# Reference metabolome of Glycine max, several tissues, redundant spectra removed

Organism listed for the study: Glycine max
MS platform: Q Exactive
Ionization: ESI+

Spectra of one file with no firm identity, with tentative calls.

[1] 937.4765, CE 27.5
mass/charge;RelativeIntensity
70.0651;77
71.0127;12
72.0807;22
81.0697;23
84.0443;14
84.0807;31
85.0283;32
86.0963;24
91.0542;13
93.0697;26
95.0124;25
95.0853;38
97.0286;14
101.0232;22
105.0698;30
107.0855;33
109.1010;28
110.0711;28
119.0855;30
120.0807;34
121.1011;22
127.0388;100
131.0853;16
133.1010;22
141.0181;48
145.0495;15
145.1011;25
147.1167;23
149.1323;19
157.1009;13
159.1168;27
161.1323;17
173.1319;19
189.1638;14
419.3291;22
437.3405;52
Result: By mass alone: 141.0181 C6H5O4+, 127.0388 C6H7O3+, 120.0807 C8H10N+, 95.0853 C7H11+, 70.0651 C4H8N+.

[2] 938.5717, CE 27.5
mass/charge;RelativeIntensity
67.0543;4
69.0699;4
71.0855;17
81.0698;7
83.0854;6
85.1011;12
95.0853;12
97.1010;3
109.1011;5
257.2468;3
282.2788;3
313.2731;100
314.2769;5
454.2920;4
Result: By mass alone: 95.0853 C7H11+, 85.1011 C6H13+, 83.0854 C6H11+, 81.0698 C6H9+, 71.0855 C5H11+.

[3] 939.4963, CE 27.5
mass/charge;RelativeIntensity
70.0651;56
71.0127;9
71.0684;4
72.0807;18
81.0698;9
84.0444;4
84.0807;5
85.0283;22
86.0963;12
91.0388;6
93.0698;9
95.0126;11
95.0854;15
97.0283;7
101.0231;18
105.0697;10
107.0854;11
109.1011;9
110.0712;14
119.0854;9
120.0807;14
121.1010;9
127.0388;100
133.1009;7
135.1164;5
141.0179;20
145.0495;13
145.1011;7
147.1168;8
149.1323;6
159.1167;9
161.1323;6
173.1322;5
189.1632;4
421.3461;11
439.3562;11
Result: By mass alone: 127.0388 C6H7O3+, 101.0231 C4H5O3+, 85.0283 C4H5O2+, 72.0807 C4H10N+, 70.0651 C4H8N+.

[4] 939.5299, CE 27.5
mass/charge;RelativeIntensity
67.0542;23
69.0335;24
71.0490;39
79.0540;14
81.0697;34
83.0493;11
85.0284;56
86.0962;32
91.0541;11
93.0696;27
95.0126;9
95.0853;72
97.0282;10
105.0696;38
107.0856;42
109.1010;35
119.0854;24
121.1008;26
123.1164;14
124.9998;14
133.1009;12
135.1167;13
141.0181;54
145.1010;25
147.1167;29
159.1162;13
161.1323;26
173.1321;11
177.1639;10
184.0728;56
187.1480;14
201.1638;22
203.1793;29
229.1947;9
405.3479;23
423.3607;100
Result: By mass alone: 141.0181 C6H5O4+, 107.0856 C8H11+, 95.0853 C7H11+, 85.0284 C4H5O2+, 71.0490 C4H7O+.

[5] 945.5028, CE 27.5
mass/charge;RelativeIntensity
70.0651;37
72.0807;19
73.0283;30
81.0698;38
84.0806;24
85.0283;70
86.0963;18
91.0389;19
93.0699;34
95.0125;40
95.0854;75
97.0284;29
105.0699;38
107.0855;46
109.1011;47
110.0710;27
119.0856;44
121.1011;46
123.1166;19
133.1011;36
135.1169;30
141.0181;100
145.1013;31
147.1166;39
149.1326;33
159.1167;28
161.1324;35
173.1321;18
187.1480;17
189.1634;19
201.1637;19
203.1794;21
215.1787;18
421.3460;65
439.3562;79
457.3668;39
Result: By mass alone: 141.0181 C6H5O4+, 121.1011 C9H13+, 109.1011 C8H13+, 95.0854 C7H11+, 85.0283 C4H5O2+.

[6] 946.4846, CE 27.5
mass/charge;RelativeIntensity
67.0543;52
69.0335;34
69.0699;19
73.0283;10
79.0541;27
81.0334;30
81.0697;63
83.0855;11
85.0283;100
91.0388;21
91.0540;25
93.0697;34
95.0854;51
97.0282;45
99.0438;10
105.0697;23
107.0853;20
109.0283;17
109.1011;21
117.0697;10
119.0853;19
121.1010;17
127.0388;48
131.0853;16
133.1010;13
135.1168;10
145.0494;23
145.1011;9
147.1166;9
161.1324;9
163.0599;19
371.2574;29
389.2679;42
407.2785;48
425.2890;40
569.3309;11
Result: By mass alone: 127.0388 C6H7O3+, 95.0854 C7H11+, 85.0283 C4H5O2+, 81.0697 C6H9+, 67.0543 C5H7+.

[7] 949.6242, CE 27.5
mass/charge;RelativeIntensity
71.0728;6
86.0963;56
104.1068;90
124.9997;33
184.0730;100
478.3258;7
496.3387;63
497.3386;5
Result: By mass alone: 104.1068 C5H14NO+, 86.0963 C5H12N+.

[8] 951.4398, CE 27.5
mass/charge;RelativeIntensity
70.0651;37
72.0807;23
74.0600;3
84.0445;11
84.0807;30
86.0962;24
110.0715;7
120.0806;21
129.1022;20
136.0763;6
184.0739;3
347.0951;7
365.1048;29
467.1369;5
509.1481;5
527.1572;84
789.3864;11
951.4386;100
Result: Neutral losses: C6H10O5 to 789.3864. By mass alone: 120.0806 C8H10N+, 86.0962 C5H12N+, 84.0807 C5H10N+, 72.0807 C4H10N+, 70.0651 C4H8N+.

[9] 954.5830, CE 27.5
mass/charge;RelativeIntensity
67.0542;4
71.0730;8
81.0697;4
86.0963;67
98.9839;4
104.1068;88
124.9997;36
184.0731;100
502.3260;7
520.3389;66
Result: By mass alone: 104.1068 C5H14NO+, 86.0963 C5H12N+.

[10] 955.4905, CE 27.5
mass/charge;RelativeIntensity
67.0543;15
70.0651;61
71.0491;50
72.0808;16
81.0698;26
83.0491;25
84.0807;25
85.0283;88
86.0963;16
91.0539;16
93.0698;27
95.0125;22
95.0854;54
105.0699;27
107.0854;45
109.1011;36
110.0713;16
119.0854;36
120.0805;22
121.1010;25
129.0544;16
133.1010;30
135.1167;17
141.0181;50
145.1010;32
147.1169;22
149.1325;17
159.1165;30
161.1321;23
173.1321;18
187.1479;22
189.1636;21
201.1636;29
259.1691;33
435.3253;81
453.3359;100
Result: By mass alone: 141.0181 C6H5O4+, 95.0854 C7H11+, 85.0283 C4H5O2+, 71.0491 C4H7O+, 70.0651 C4H8N+.

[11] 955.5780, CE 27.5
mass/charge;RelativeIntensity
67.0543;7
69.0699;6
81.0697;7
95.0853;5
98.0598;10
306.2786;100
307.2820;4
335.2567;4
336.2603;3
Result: By mass alone: 98.0598 C5H8NO+, 81.0697 C6H9+, 69.0699 C5H9+, 67.0543 C5H7+.

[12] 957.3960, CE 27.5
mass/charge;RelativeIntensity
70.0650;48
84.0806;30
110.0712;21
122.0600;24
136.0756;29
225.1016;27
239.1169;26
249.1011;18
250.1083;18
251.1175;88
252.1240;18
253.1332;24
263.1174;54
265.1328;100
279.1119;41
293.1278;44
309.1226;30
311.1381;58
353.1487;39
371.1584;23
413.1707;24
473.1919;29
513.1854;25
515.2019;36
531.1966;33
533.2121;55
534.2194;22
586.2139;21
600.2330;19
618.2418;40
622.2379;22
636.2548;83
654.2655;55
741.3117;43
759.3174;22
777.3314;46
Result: Neutral losses: C6H12O6 to 777.3314. By mass alone: 136.0756 C8H10NO+, 122.0600 C7H8NO+, 110.0712 C5H8N3+, 84.0806 C5H10N+, 70.0650 C4H8N+.

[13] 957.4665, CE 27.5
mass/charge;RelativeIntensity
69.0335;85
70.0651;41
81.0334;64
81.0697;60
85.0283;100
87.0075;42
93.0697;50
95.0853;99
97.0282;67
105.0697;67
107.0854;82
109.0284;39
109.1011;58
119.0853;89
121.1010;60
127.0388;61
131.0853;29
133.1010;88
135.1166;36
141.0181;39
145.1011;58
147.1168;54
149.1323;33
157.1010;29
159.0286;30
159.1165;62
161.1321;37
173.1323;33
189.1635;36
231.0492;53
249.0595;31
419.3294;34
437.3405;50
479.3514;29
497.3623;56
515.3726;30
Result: By mass alone: 133.1010 C10H13+, 119.0853 C9H11+, 95.0853 C7H11+, 85.0283 C4H5O2+, 69.0335 C4H5O+.

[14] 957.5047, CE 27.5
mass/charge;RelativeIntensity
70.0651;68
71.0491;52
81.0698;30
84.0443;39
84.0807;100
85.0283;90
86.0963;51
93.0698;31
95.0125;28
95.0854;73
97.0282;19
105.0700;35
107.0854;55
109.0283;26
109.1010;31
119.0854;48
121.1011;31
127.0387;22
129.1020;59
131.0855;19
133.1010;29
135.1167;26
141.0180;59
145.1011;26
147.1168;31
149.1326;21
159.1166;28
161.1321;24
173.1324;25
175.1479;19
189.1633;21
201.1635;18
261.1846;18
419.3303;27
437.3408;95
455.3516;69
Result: By mass alone: 129.1020 C6H13N2O+, 95.0854 C7H11+, 85.0283 C4H5O2+, 84.0807 C5H10N+, 70.0651 C4H8N+.

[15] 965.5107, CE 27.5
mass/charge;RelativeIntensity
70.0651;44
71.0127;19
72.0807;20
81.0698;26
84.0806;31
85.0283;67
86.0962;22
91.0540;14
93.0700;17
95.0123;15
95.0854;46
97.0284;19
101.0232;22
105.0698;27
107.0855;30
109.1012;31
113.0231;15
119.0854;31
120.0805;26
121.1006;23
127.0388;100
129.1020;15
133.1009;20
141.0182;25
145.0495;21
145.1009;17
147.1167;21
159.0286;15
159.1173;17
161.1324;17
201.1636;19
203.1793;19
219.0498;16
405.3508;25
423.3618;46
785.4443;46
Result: Neutral losses: C6H12O6 to 785.4443. By mass alone: 127.0388 C6H7O3+, 109.1012 C8H13+, 95.0854 C7H11+, 85.0283 C4H5O2+, 70.0651 C4H8N+.

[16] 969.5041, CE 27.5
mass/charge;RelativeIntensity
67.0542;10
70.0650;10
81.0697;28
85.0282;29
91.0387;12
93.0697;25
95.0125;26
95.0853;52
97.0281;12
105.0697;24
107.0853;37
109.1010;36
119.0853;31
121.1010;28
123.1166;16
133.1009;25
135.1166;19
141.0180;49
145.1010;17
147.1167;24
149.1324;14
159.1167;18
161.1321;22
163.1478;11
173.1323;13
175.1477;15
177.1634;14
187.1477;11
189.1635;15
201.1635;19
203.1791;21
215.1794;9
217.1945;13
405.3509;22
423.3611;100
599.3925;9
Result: Tentative composition C49H77O19+. (p = 0.77)
